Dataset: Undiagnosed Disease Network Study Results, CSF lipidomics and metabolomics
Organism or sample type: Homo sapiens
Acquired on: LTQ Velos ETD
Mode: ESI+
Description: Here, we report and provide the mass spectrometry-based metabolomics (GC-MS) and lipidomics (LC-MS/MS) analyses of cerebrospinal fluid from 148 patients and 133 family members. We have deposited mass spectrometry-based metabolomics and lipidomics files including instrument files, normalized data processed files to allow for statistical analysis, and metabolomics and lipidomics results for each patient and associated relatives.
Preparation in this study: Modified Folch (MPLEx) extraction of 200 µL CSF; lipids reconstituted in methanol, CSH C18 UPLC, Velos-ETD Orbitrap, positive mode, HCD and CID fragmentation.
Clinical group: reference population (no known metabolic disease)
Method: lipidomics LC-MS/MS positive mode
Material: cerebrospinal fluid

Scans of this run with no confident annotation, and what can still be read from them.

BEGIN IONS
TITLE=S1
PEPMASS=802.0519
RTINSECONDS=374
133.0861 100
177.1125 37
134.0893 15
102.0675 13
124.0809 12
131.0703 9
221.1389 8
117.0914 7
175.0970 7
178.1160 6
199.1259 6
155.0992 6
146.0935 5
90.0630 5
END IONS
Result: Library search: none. No formula scored well. Small ions: 133.0861 C6H13O3+, 131.0703 C6H11O3+, 117.0914 C6H13O2+.

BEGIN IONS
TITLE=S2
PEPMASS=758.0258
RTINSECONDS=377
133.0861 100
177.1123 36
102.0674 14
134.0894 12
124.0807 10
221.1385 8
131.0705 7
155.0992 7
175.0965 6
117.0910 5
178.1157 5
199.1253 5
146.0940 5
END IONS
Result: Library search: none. No formula scored well. Small ions: 133.0861 C6H13O3+, 131.0705 C6H11O3+, 117.0910 C6H13O2+.

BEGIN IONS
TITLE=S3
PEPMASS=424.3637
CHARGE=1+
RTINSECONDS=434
133.0861 100
239.1494 59 C10H23O6+
177.1123 16
151.0967 10 C6H15O4+
195.1230 10 C8H19O5+
END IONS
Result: Likely Laureth-5, CCCCCCCCCCCCOCCOCCOCCOCCOCCO or a close isomer (C22H46O6, [M+NH4]+). Class: Organooxygen compounds. (p = 0.79).
Candidates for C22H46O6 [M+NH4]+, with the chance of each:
Laureth-5, CCCCCCCCCCCCOCCOCCOCCOCCOCCO 44%
CCCCCCCCCCC(C)OCCOCCOCCOCCOCCO 17%
CCCCCCCCCC(CC)OCCOCCOCCOCCOCCO 4%
CCCCCCCC(CCCC)OCCOCCOCCOCCOCCO 3%
none of these 32%

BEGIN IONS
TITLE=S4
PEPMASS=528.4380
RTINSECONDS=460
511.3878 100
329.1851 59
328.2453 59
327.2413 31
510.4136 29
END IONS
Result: Ion formula C27H60NO8+; adduct and structure open. What was isolated is the M+2 isotope of that ion.

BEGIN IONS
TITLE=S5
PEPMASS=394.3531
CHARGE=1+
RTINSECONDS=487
195.1229 100 C8H19O5+
133.0862 72
209.1389 67 C9H21O5+
103.0754 55 C5H11O2+
147.1023 12 C7H15O3+
177.1133 11
151.0974 9 C6H15O4+
144.1252 7
217.8025 6
195.9140 6
277.0599 6
131.8224 5
END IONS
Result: Ion C21H48NO5+, likely [M+NH4]+ of C21H44O5; structure open. Class: Organooxygen compounds. (p = 0.79).
Candidates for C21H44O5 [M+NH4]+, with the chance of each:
2-[2-[2-(2-tridecoxyethoxy)ethoxy]ethoxy]ethanol, CCCCCCCCCCCCCOCCOCCOCCOCCO 44%
1-[2-[2-[2-(2-methoxyethoxy)ethoxy]ethoxy]ethoxy]dodecane, CCCCCCCCCCCCOCCOCCOCCOCCOC 3%
none of these 53%

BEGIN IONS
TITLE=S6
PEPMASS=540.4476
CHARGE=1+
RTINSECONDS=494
133.0862 100
327.2023 30 C14H31O8+
177.1125 27
283.1757 7 C12H27O7+
239.1495 6 C10H23O6+
END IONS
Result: [M+NH4]+ of C28H58O8; a weak lead is CCCCCCCCCCCCCCOCCOCCOCCOCCOCCOCCOCCO or something close to it. (p = 0.51).
Candidates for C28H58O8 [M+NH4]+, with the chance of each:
CCCCCCCCCCCCCCOCCOCCOCCOCCOCCOCCOCCO 51%
CCCCCCCCCCCCC(C)OCCOCCOCCOCCOCCOCCOCCO (in silico) 3%
none of these 46%

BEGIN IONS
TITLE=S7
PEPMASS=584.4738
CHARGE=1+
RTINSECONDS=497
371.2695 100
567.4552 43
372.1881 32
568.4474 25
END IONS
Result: Tentative composition C30H66NO9+. A better scan would help confirm this. Much of the strong signal is not assigned to this ion.

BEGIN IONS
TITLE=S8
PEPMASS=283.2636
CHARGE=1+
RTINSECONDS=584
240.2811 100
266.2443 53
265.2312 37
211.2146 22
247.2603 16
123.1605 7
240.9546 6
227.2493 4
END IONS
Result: Tentative composition C18H35O2+.

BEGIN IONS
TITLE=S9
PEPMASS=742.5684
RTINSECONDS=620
311.2952 100 C20H39O2+
312.2986 12
133.0864 12 C6H13O3+
END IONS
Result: [M+NH4]+ of C38H76O12; a weak lead is CCCCCCCCCCCCCCCCCC(=O)OCCOCCOCCOCCOCCOCCOCCOCCOCCOCCO or something close to it. Class: Fatty Acyls. (p = 0.69).
Candidates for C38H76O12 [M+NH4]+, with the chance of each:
CCCCCCCCCCCCCCCCCC(=O)OCCOCCOCCOCCOCCOCCOCCOCCOCCOCCO 69%
none of these 31%

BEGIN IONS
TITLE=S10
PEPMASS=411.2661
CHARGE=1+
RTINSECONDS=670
231.0788 100 C10H16O4P+
175.0160 61 C6H8O4P+
355.2045 50 C19H32O4P+ (loss of C4H8)
329.2439 12
411.2674 7 C23H40O4P+ (precursor)
125.1328 6 C9H17+
114.0665 4
END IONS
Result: Tentative composition C23H40O4P+. (p = 0.66).
Candidates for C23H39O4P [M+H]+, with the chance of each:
CCCCOP(=O)(OCCCC)Oc1ccc(C2CCC(CCC)CC2)cc1 (in silico) 16%
none of these 84%

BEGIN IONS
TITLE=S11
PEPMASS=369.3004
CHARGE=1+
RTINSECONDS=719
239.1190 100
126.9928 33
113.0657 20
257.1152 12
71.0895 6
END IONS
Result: Tentative composition C22H41O4+. Much of the strong signal is not assigned to this ion.

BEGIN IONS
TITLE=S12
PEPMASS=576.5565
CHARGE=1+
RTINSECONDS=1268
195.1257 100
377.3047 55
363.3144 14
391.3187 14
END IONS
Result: Tentative composition C34H74NO5+. A better scan would help confirm this.

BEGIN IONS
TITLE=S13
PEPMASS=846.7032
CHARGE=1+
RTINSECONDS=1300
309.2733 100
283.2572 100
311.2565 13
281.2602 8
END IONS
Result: Tentative composition C48H96NO10+. Much of the strong signal is not assigned to this ion.

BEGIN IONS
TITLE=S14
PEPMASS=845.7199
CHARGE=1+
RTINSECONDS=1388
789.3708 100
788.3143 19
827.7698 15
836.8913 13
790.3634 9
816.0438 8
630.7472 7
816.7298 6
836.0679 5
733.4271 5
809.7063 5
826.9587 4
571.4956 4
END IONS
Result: Tentative composition C48H97N2O9+. Another ion of the same compound would help confirm this.

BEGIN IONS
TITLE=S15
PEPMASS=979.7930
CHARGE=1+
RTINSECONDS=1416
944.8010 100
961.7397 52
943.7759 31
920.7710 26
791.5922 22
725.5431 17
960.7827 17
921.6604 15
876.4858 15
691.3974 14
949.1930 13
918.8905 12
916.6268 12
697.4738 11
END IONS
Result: Tentative composition C60H108NaO8+.

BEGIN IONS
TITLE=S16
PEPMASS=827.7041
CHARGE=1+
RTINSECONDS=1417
184.0387 100 C11H6NO2+
809.6738 26
827.7076 23 C48H96N2O6P+ (precursor)
768.7178 11
767.6447 9 C45H88N2O5P+ (loss of C3H8O)
575.3551 6
743.5782 5
END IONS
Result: Tentatively the lipid SM 43:2;O2 (C48H95N2O6P, [M+H]+). (p = 0.57)

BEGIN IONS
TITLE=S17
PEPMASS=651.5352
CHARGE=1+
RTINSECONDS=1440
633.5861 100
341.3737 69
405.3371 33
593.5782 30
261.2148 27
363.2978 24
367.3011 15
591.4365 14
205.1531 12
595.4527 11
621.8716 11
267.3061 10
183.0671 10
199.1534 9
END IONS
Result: Tentative composition C43H71O4+. A better scan would help confirm this.

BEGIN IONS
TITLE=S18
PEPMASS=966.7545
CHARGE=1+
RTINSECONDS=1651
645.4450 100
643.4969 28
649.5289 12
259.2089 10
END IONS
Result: Tentative composition C63H100NO6+.
